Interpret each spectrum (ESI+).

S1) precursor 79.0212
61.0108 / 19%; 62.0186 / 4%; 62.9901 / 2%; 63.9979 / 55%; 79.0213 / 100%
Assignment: [M+H]+ of C2H6OS: Dimethyl sulfoxide, C[S+](C)[O-]. (p = 0.90). tR 1.9 min.
Possible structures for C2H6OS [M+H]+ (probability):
  Dimethyl sulfoxide, C[S+](C)[O-], p=0.90
  something else, p=0.10
Fragment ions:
  61.0108: C2H5S+
  79.0213: precursor

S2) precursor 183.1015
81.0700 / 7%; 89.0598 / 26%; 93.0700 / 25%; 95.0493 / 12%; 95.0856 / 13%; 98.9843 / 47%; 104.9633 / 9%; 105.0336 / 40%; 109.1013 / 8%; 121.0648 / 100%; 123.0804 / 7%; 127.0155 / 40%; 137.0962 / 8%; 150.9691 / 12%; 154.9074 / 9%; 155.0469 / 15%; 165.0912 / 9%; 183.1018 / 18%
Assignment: C10H15O3+; most likely C10H14O3 as [M+H]+. No structure assigned. (p = 0.84). tR 1.9 min.
Possible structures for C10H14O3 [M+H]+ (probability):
  2-(2-phenoxyethoxy)ethanol, OCCOCCOc1ccccc1, p=0.23
  something else, p=0.77
Fragment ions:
  81.0700: C6H9+
  89.0598: C4H9O2+
  93.0700: C7H9+
  95.0493: C6H7O+
  95.0856: C7H11+
  105.0336: C7H5O+
  109.1013: C8H13+
  121.0648: C8H9O+
  123.0804: C8H11O+
  137.0962: C9H13O+
  165.0912: C10H13O2+
  183.1018: precursor

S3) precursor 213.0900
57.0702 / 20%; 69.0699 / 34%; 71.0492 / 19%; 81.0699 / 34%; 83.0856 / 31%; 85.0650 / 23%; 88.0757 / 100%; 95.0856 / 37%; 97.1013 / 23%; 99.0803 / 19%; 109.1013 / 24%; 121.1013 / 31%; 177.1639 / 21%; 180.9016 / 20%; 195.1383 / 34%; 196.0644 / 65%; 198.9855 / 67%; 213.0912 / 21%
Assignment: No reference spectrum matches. No confident formula. Precursor loses NH3 to 196.0644. Small ions: 121.1013 C9H13+, 109.1013 C8H13+, 99.0803 C6H11O+, 95.0856 C7H11+, 88.0757 C4H10NO+, 85.0650 C5H9O+, 83.0856 C6H11+, 81.0699 C6H9+, 71.0492 C4H7O+, 69.0699 C5H9+, 57.0702 C4H9+. tR 2.0 min.

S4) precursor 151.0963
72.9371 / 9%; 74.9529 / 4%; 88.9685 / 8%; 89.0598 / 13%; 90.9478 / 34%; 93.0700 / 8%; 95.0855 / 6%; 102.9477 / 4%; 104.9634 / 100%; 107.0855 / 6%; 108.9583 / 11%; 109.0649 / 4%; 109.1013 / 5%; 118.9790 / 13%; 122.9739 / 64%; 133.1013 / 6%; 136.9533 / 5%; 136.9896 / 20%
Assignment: C6H15O4+; most likely C6H14O4 as [M+H]+. No structure assigned. Much of the strong signal is not assigned to this ion. tR 2.0 min.

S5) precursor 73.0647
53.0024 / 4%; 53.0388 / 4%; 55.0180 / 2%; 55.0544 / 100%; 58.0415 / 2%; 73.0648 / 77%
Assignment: C4H9O+; most likely C4H8O as [M+H]+. No structure assigned. Likely class: Organooxygen compounds. (p = 0.95). tR 2.0 min.
Possible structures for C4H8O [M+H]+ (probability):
  Butanone, CCC(C)=O, p=0.47
  2-methylpropanal, CC(C)C=O, p=0.11
  something else, p=0.42
Fragment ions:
  55.0544: C4H7+
  73.0648: precursor

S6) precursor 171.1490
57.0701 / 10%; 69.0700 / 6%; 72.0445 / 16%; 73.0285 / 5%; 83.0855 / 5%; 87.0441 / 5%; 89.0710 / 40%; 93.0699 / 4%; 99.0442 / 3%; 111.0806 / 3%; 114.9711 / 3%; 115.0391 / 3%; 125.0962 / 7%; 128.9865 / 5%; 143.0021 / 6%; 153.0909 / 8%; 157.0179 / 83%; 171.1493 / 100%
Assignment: Tentative composition C9H19N2O+. tR 2.0 min.

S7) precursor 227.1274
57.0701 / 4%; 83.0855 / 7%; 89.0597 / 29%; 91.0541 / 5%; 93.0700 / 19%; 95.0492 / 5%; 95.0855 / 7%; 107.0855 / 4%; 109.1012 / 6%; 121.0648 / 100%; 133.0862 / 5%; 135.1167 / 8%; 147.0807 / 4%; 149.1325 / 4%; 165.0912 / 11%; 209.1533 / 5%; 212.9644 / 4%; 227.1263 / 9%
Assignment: C12H19O4+; most likely C12H18O4 as [M+H]+. No structure assigned. (p = 0.81). tR 2.0 min.
Possible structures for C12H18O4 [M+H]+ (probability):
  2-[2-(2-phenoxyethoxy)ethoxy]ethanol, OCCOCCOCCOc1ccccc1, p=0.43
  something else, p=0.57
Fragment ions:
  83.0855: C6H11+
  89.0597: C4H9O2+
  91.0541: C7H7+
  93.0700: C7H9+
  95.0492: C6H7O+
  95.0855: C7H11+
  109.1012: C8H13+
  121.0648: C8H9O+
  133.0862: C6H13O3+
  135.1167: C10H15+
  149.1325: C11H17+
  165.0912: C10H13O2+
  227.1263: precursor

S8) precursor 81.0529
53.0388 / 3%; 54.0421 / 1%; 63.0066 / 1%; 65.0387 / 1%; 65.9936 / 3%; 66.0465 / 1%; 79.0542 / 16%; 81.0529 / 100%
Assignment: Tentative composition C5H6N+. The selected precursor is its M+1 isotope peak. tR 2.0 min.

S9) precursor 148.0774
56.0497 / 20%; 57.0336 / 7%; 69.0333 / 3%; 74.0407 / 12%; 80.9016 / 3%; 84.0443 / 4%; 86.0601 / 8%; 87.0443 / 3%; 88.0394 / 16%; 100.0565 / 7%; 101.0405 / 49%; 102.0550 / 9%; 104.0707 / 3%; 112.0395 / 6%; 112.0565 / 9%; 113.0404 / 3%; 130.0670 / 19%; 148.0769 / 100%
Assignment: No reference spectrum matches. No confident formula. Precursor loses H2O to 130.0670, 2 H2O to 112.0565. Small ions: 86.0601 C4H8NO+, 69.0333 C4H5O+, 57.0336 C3H5O+, 56.0497 C3H6N+. tR 2.0 min.

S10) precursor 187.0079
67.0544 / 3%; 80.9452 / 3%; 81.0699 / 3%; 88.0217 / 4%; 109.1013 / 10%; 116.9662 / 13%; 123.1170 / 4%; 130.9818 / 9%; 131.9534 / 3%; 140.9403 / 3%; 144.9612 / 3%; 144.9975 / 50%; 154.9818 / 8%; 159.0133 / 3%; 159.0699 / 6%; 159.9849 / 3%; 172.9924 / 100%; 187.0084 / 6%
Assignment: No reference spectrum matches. No confident formula. Precursor loses C2H2O to 144.9975. tR 2.0 min.

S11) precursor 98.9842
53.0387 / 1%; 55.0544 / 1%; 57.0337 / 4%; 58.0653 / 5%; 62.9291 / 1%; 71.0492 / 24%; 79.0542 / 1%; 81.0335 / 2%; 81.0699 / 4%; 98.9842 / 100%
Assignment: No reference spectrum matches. No confident formula. tR 2.0 min.

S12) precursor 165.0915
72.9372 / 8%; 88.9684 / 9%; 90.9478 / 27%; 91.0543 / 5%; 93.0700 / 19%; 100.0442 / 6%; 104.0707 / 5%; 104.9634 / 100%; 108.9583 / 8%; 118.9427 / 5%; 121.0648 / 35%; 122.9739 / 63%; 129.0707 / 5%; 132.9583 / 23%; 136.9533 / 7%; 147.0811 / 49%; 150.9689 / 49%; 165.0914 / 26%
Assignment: Tentative composition C10H13O2+. Much of the strong signal is not assigned to this ion. tR 2.0 min.

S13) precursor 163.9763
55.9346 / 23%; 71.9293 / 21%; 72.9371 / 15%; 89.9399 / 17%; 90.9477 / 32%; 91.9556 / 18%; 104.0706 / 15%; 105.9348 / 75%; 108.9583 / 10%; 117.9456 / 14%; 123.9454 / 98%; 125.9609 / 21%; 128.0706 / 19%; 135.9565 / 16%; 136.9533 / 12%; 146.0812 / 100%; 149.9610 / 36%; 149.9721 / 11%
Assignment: Reads as inorganic or metal-containing ion. (p = 0.80). tR 2.0 min.

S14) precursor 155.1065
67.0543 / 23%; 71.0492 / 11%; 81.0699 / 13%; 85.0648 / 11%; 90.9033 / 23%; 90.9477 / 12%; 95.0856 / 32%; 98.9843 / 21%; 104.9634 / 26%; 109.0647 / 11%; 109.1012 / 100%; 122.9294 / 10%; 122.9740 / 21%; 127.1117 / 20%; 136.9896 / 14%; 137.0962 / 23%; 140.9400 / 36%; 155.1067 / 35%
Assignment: C9H15O2+; most likely C9H14O2 as [M+H]+. No structure assigned. (p = 0.82). tR 2.0 min.
Fragment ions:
  67.0543: C5H7+
  71.0492: C4H7O+
  81.0699: C6H9+
  85.0648: C5H9O+
  95.0856: C7H11+
  109.0647: C7H9O+
  109.1012: C8H13+
  127.1117: C8H15O+
  137.0962: C9H13O+
  155.1067: precursor

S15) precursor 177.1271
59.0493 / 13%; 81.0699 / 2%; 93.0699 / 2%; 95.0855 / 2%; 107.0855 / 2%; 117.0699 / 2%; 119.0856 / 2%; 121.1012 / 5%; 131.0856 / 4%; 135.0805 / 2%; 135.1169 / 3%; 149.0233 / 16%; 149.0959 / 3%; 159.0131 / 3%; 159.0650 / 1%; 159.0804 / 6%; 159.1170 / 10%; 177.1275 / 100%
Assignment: The ion is C12H17O+. (p = 1.00). tR 2.0 min.
Fragment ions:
  59.0493: C3H7O+
  81.0699: C6H9+
  93.0699: C7H9+
  95.0855: C7H11+
  107.0855: C8H11+
  117.0699: C9H9+
  119.0856: C9H11+
  121.1012: C9H13+
  131.0856: C10H11+
  135.0805: C9H11O+
  135.1169: C10H15+
  149.0959: C10H13O+
  159.1170: C12H15+
  177.1275: precursor

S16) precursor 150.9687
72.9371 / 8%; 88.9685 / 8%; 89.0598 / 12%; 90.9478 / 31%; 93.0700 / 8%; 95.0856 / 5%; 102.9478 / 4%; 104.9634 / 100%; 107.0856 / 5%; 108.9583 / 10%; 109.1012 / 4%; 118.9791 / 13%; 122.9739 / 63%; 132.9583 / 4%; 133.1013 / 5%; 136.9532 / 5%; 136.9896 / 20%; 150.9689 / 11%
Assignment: Reads as inorganic or metal-containing ion. (p = 0.80). tR 2.0 min.

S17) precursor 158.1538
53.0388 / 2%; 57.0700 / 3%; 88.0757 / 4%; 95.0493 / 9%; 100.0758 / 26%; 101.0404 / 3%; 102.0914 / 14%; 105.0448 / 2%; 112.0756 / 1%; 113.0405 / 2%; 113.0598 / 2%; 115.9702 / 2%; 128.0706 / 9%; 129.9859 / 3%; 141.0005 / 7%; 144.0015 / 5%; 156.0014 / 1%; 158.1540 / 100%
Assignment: Tentative composition C9H20NO+. (p = 0.66). tR 2.0 min.
Fragment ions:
  53.0388: C4H5+
  57.0700: C4H9+
  88.0757: C4H10NO+
  100.0758: C5H10NO+
  102.0914: C5H12NO+
  158.1540: precursor

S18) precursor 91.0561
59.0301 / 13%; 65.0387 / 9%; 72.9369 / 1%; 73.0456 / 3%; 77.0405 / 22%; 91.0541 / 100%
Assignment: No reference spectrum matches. No confident formula. Precursor loses H2O to 73.0456, CH4O to 59.0301. Small ions: 65.0387 C5H5+. tR 2.0 min.

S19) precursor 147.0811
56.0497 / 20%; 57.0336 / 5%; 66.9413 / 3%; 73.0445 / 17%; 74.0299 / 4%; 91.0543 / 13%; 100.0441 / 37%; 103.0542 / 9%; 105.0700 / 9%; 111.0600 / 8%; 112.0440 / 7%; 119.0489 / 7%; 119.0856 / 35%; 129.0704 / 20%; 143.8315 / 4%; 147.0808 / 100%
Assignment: C10H11O+; most likely C10H10O as [M+H]+. No structure assigned. (p = 0.87). tR 2.0 min.
Possible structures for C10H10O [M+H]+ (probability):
  2-Methyl-3-phenyl-2-propenal, CC(C=O)=Cc1ccccc1, p=0.18
  something else, p=0.82
Fragment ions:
  57.0336: C3H5O+
  91.0543: C7H7+
  103.0542: C8H7+
  105.0700: C8H9+
  119.0489: C8H7O+
  119.0856: C9H11+
  129.0704: C10H9+
  147.0808: precursor

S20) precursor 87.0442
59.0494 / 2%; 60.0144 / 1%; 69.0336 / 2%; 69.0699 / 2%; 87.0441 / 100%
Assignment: C4H7O2+; most likely C4H6O2 as [M+H]+. No structure assigned. (p = 0.88). tR 2.0 min.
Possible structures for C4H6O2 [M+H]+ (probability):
  CC(O)=CC=O, p=0.14
  3,3-dimethyloxiran-2-one, CC1(C)OC1=O, p=0.05
  1,4-Butynediol, OCC#CCO, p=0.04
  oxetane-2-carbaldehyde, O=CC1CCO1, p=0.03
  something else, p=0.74
Fragment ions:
  59.0494: C3H7O+
  69.0336: C4H5O+
  87.0441: precursor

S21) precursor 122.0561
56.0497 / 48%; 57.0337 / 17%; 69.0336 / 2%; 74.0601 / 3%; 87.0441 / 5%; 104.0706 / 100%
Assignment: Tentative composition C2H8N3O3+. Another ion of the same compound would help confirm this. Much of the strong signal is not assigned to this ion. tR 2.1 min.

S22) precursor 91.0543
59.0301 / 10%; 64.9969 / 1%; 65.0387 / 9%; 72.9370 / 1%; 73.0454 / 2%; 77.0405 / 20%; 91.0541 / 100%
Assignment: Tentative composition C7H7+. tR 2.1 min.

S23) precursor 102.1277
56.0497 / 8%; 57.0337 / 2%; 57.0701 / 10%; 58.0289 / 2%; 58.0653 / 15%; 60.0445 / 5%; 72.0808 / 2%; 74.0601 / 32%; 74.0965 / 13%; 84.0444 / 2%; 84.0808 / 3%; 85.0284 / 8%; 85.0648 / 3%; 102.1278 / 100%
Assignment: The ion is C6H16N+. tR 2.1 min.

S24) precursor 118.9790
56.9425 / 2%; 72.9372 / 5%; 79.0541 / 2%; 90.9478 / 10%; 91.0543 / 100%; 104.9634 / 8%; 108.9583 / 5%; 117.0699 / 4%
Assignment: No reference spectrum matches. No confident formula. Precursor loses C2H4 to 90.9478. tR 2.1 min.

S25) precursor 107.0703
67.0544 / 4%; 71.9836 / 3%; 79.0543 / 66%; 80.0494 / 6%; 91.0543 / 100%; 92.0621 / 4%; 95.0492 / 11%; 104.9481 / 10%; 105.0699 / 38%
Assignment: Tentative composition C4H11O3+. The call may need more than this one scan. tR 2.1 min.

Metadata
Instrument: Q Exactive HF
Preparation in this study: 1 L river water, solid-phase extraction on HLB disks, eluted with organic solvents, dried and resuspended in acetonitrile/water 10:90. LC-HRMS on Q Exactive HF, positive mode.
Setting: river, Luxembourg monitoring
Extract: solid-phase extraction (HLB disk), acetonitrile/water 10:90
Material: river surface water
Method: LC-HRMS Q Exactive HF, positive mode
Title: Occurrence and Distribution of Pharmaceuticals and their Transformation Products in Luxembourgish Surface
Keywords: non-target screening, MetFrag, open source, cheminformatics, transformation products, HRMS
